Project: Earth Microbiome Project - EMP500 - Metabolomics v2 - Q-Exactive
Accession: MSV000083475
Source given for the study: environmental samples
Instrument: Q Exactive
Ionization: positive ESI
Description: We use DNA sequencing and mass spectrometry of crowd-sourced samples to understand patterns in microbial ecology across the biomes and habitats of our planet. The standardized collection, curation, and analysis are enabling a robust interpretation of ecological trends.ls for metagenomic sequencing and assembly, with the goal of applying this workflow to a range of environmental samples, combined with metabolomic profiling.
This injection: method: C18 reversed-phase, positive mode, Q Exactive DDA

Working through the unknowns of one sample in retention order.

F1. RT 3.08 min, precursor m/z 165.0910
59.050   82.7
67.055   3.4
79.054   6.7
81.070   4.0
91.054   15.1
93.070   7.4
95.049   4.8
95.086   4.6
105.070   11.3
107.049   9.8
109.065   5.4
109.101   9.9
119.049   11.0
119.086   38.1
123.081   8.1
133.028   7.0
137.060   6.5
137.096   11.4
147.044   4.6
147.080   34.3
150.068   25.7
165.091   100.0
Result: Likely formula C10H12O2 ([M+H]+, ion C10H13O2+).
Possible structures for C10H12O2 [M+H]+ (probability): Duroquinone, CC1=C(C)C(=O)C(C)=C(C)C1=O, p=17%; 4,4-dimethyl-5,7a-dihydro-1-benzofuran-2-one, CC1(C)CC=CC2OC(=O)C=C21, p=4%; none of these, p=79%
Peaks: m/z 59.050 C3H7O+; m/z 67.055 C5H7+; m/z 79.054 C6H7+; m/z 81.070 C6H9+; m/z 91.054 C7H7+; m/z 93.070 C7H9+; m/z 95.049 C6H7O+; m/z 95.086 C7H11+; m/z 105.070 C8H9+; m/z 107.049 C7H7O+; m/z 109.065 C7H9O+; m/z 109.101 C8H13+; m/z 119.049 C8H7O+; m/z 119.086 C9H11+; m/z 123.081 C8H11O+; m/z 137.060 C8H9O2+; m/z 137.096 C9H13O+; m/z 147.080 C10H11O+; m/z 150.068 C9H10O2+•; m/z 165.091 C10H13O2+ (precursor)

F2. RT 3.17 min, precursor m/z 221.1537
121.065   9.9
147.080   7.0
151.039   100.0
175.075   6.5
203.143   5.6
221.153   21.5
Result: Ion formula C14H21O2+; adduct and structure open. Much of the strong signal is not assigned to this ion.

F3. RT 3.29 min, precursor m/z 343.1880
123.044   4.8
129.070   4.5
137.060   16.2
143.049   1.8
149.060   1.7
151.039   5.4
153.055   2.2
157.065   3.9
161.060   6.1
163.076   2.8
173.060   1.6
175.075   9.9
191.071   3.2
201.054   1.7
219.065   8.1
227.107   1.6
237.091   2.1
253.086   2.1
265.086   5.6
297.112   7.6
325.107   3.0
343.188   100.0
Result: Ion formula probably C19H28NaO4+.
Peaks: m/z 123.044 C7H7O2+; m/z 129.070 C10H9+; m/z 137.060 C8H9O2+; m/z 143.049 C10H7O+; m/z 149.060 C9H9O2+; m/z 151.039 C8H7O3+; m/z 153.055 C8H9O3+; m/z 157.065 C11H9O+; m/z 161.060 C10H9O2+; m/z 163.076 C10H11O2+; m/z 173.060 C11H9O2+; m/z 175.075 C11H11O2+; m/z 191.071 C11H11O3+; m/z 343.188 C19H28NaO4+ (precursor)

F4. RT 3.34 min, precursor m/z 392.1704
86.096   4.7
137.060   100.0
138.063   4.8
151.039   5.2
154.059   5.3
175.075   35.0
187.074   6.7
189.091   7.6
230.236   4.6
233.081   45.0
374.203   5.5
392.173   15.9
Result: [M+NH4]+ of C20H22O7; probably Nortrachelogenin, COc1cc(CC2COC(=O)C2(O)Cc2ccc(O)c(OC)c2)ccc1O or a near isomer. Class: Furanoid lignans.
Possible structures for C20H22O7 [M+NH4]+ (probability): Nortrachelogenin, COc1cc(CC2COC(=O)C2(O)Cc2ccc(O)c(OC)c2)ccc1O, p=6%; Hydroxymatairesinol, COc1cc(CC2C(=O)OCC2C(O)c2ccc(O)c(OC)c2)ccc1O, p=4%; none of these, p=90%
Peaks: m/z 137.060 C8H9O2+; m/z 151.039 C8H7O3+; m/z 175.075 C11H11O2+; m/z 189.091 C12H13O2+; m/z 233.081 C13H13O4+; m/z 392.173 C20H26NO7+ (precursor)

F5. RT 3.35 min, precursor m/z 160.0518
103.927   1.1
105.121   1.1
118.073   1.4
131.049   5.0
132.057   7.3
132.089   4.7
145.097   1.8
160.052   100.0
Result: Losses from the precursor: CO to 132.057.

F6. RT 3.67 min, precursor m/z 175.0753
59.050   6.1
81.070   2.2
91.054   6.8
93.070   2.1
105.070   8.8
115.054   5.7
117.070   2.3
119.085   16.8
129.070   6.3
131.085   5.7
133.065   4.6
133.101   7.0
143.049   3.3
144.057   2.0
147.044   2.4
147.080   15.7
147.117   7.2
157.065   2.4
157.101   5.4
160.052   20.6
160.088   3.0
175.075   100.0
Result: Ion formula C11H11O2+; adduct and structure open. A better scan would help confirm this.
Peaks: m/z 59.050 C3H7O+; m/z 91.054 C7H7+; m/z 93.070 C7H9+; m/z 105.070 C8H9+; m/z 115.054 C9H7+; m/z 117.070 C9H9+; m/z 119.085 C9H11+; m/z 129.070 C10H9+; m/z 133.065 C9H9O+; m/z 143.049 C10H7O+; m/z 147.044 C9H7O2+; m/z 147.080 C10H11O+; m/z 157.065 C11H9O+; m/z 160.052 C10H8O2+•; m/z 175.075 C11H11O2+ (precursor)

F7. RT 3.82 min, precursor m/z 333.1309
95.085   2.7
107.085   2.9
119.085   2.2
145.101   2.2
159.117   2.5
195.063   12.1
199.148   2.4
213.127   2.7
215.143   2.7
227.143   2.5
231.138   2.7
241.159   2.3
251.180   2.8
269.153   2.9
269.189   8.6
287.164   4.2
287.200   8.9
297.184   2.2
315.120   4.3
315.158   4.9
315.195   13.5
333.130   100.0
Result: Likely formula C16H22O6 ([M+Na]+, ion C16H22NaO6+). This ion alone may not settle the call.
Peaks: m/z 95.085 C7H11+; m/z 107.085 C8H11+; m/z 119.085 C9H11+; m/z 195.063 C8H12NaO4+; m/z 213.127 C15H17O+; m/z 215.143 C15H19O+; m/z 231.138 C15H19O2+; m/z 315.120 C16H20NaO5+; m/z 333.130 C16H22NaO6+ (precursor)

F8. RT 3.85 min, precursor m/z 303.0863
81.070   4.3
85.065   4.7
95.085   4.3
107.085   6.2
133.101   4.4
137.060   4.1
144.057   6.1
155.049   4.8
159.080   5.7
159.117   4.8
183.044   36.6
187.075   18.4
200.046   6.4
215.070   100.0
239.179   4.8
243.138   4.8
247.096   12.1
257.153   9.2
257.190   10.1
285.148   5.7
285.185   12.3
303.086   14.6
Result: [M+H]+ of C16H14O6; best candidate, uncertain: COc1cc(C=O)cc(-c2cc(C=O)cc(OC)c2O)c1O.
Possible structures for C16H14O6 [M+H]+ (probability): COc1cc(C=O)cc(-c2cc(C=O)cc(OC)c2O)c1O, p=68%; COc1cc(C=O)ccc1Oc1cc(C=O)cc(OC)c1O, p=3%; none of these, p=29%
Peaks: m/z 81.070 C6H9+; m/z 85.065 C5H9O+; m/z 107.085 C8H11+; m/z 137.060 C8H9O2+; m/z 155.049 C11H7O+; m/z 159.080 C11H11O+; m/z 183.044 C12H7O2+; m/z 187.075 C12H11O2+; m/z 215.070 C13H11O3+; m/z 247.096 C14H15O4+; m/z 303.086 C16H15O6+ (precursor)

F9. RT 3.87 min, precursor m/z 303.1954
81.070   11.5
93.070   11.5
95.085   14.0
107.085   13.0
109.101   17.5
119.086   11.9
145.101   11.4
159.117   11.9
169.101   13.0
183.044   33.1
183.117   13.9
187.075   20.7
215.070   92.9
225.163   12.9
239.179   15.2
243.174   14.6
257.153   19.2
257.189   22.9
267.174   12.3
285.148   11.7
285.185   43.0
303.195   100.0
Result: Ion formula C19H27O3+; adduct and structure open.
Peaks: m/z 81.070 C6H9+; m/z 93.070 C7H9+; m/z 95.085 C7H11+; m/z 107.085 C8H11+; m/z 109.101 C8H13+; m/z 119.086 C9H11+; m/z 169.101 C13H13+; m/z 183.117 C14H15+; m/z 187.075 C12H11O2+; m/z 225.163 C17H21+; m/z 239.179 C18H23+; m/z 243.174 C17H23O+; m/z 257.153 C17H21O2+; m/z 257.189 C18H25O+; m/z 267.174 C19H23O+; m/z 285.185 C19H25O2+; m/z 303.195 C19H27O3+ (precursor)

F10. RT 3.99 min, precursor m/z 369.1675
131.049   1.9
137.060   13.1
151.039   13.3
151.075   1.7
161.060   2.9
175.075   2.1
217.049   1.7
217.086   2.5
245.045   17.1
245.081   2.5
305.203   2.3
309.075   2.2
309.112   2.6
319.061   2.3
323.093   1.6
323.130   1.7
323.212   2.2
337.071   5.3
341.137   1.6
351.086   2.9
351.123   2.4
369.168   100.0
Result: Ion formula probably C20H26NaO5+.
Peaks: m/z 131.049 C9H7O+; m/z 137.060 C8H9O2+; m/z 151.039 C8H7O3+; m/z 151.075 C9H11O2+; m/z 161.060 C10H9O2+; m/z 175.075 C11H11O2+; m/z 217.049 C12H9O4+; m/z 217.086 C13H13O3+; m/z 245.081 C14H13O4+; m/z 369.168 C20H26NaO5+ (precursor)

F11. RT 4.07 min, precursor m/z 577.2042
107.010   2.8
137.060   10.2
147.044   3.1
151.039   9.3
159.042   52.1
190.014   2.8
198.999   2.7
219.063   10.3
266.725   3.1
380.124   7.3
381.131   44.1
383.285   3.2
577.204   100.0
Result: Likely formula C30H34O10 ([M+Na]+, ion C30H34NaO10+). This ion alone may not settle the call.
Peaks: m/z 107.010 C4H4NaO2+; m/z 137.060 C8H9O2+; m/z 147.044 C9H7O2+; m/z 151.039 C8H7O3+; m/z 159.042 C8H8NaO2+; m/z 219.063 C10H12NaO4+; m/z 380.124 C22H20O6+•; m/z 381.131 C20H22NaO6+; m/z 577.204 C30H34NaO10+ (precursor)

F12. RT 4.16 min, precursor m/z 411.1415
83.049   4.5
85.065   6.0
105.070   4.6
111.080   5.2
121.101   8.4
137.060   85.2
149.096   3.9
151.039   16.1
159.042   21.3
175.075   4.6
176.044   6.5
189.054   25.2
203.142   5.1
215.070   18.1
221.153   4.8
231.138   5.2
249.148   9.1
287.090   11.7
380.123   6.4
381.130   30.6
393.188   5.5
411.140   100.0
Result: Likely formula C21H24O7 ([M+Na]+, ion C21H24NaO7+).
Possible structures for C21H24O7 [M+Na]+ (probability): Trachelogenin, COc1cc(CC2(O)C(=O)OCC2Cc2ccc(OC)c(OC)c2)ccc1O, p=26%; none of these, p=74%
Peaks: m/z 83.049 C5H7O+; m/z 85.065 C5H9O+; m/z 105.070 C8H9+; m/z 111.080 C7H11O+; m/z 137.060 C8H9O2+; m/z 149.096 C10H13O+; m/z 151.039 C8H7O3+; m/z 159.042 C8H8NaO2+; m/z 175.075 C11H11O2+; m/z 189.054 C11H9O3+; m/z 203.142 C14H19O+; m/z 215.070 C13H11O3+; m/z 221.153 C14H21O2+; m/z 231.138 C15H19O2+; m/z 249.148 C15H21O3+; m/z 381.130 C20H22NaO6+; m/z 411.140 C21H24NaO7+ (precursor)

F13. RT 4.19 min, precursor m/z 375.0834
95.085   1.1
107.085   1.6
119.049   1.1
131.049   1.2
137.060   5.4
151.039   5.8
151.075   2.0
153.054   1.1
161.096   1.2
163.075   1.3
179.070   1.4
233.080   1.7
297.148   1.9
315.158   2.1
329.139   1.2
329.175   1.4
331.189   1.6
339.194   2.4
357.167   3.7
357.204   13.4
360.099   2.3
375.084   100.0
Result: Ion formula C20H16NaO6+; adduct and structure open. This ion alone may not settle the call.

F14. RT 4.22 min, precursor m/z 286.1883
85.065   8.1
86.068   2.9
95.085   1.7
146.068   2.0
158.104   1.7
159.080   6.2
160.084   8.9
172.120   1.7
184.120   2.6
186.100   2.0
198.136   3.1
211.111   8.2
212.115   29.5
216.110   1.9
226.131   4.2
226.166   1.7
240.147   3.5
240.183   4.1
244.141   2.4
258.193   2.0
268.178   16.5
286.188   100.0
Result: Ion formula C19H25O2+; adduct and structure open. The selected precursor is its M+1 isotope peak.

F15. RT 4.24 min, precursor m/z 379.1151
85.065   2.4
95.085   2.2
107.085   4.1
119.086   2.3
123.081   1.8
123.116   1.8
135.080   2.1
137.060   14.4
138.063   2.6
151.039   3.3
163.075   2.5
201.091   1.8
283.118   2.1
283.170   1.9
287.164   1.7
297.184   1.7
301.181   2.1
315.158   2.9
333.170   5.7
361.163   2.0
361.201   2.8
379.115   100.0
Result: Ion formula probably C20H20NaO6+.
Possible structures for C20H20O6 [M+Na]+ (probability): Conidendrin, COc1cc(C2c3cc(O)c(OC)cc3CC3C(=O)OCC32)ccc1O, p=25%; Acutissimalignan b, COc1cc(C=C2C(=O)OCC2Cc2ccc(O)c(OC)c2)ccc1O, p=5%; none of these, p=70%
Peaks: m/z 85.065 C5H9O+; m/z 95.085 C7H11+; m/z 107.085 C8H11+; m/z 119.086 C9H11+; m/z 123.081 C8H11O+; m/z 123.116 C9H15+; m/z 135.080 C9H11O+; m/z 137.060 C8H9O2+; m/z 151.039 C8H7O3+; m/z 163.075 C10H11O2+; m/z 201.091 C13H13O2+; m/z 379.115 C20H20NaO6+ (precursor)

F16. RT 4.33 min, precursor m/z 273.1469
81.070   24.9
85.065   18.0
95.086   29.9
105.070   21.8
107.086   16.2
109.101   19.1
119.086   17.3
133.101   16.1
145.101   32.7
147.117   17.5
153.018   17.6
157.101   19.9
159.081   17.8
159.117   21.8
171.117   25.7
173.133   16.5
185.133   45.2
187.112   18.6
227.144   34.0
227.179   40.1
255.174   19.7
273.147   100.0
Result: Low-mass fragments fit 173.133 C13H17+, 171.117 C13H15+, 157.101 C12H13+, 119.086 C9H11+, 109.101 C8H13+, 107.086 C8H11+, 105.070 C8H9+, 95.086 C7H11+, 85.065 C5H9O+, 81.070 C6H9+.

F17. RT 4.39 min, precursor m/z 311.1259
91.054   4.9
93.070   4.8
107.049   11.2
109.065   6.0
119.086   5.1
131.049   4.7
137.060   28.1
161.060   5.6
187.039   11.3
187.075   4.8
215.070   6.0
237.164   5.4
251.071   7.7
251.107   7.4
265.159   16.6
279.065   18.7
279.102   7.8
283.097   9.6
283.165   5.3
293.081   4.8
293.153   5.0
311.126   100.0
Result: Low-mass fragments fit 137.060 C8H9O2+, 119.086 C9H11+, 109.065 C7H9O+, 107.049 C7H7O+, 93.070 C7H9+, 91.054 C7H7+. Possible markers: 91.054 (benzyl or tropylium).

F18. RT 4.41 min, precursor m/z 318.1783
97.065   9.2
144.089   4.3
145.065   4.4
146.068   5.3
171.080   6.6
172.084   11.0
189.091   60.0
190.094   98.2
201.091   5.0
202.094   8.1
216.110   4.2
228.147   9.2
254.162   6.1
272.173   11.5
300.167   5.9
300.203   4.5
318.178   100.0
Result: Ion formula probably C15H25N3NaO3+.
Peaks: m/z 97.065 C6H9O+; m/z 145.065 C10H9O+; m/z 146.068 C6H9N3Na+; m/z 171.080 C12H11O+; m/z 172.084 C8H11N3Na+; m/z 189.091 C12H13O2+; m/z 190.094 C8H13N3NaO+; m/z 201.091 C13H13O2+; m/z 202.094 C9H13N3NaO+; m/z 216.110 C10H15N3NaO+; m/z 228.147 C12H19N3Na+; m/z 254.162 C14H21N3Na+; m/z 272.173 C14H23N3NaO+; m/z 318.178 C15H25N3NaO3+ (precursor)

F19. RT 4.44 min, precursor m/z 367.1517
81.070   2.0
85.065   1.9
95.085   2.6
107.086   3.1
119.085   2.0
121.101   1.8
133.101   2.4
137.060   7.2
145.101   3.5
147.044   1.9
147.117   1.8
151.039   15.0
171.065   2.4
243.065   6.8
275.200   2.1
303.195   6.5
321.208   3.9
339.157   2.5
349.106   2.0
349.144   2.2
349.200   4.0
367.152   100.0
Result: Ion formula probably C20H24NaO5+.
Peaks: m/z 81.070 C6H9+; m/z 85.065 C5H9O+; m/z 95.085 C7H11+; m/z 107.086 C8H11+; m/z 119.085 C9H11+; m/z 137.060 C8H9O2+; m/z 147.044 C9H7O2+; m/z 151.039 C8H7O3+; m/z 171.065 C8H11O4+; m/z 243.065 C14H11O4+; m/z 339.157 C19H24NaO4+; m/z 367.152 C20H24NaO5+ (precursor)

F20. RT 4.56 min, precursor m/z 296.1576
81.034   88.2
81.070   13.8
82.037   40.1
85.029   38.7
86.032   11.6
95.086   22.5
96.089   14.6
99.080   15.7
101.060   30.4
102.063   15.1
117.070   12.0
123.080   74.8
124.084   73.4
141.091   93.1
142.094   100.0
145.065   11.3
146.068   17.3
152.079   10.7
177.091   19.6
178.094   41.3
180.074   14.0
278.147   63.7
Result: Ion formula probably C16H23O5+. The selected precursor is its M+1 isotope peak.

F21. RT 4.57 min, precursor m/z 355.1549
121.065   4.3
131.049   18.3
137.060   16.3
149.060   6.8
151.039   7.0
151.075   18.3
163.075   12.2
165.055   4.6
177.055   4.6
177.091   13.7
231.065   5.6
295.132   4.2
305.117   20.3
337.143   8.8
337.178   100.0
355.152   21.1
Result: Ion formula C21H23O5+; adduct and structure open.

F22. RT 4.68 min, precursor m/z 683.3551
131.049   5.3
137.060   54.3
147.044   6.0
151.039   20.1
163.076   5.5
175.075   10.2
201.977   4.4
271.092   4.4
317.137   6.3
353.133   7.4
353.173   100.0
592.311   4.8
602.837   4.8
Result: Ion formula probably C40H52NaO8+. This ion alone may not settle the call.
Peaks: m/z 131.049 C9H7O+; m/z 137.060 C8H9O2+; m/z 147.044 C9H7O2+; m/z 151.039 C8H7O3+; m/z 163.076 C10H11O2+; m/z 175.075 C11H11O2+; m/z 317.137 C18H21O5+; m/z 353.133 C28H17+; m/z 353.173 C20H26NaO4+
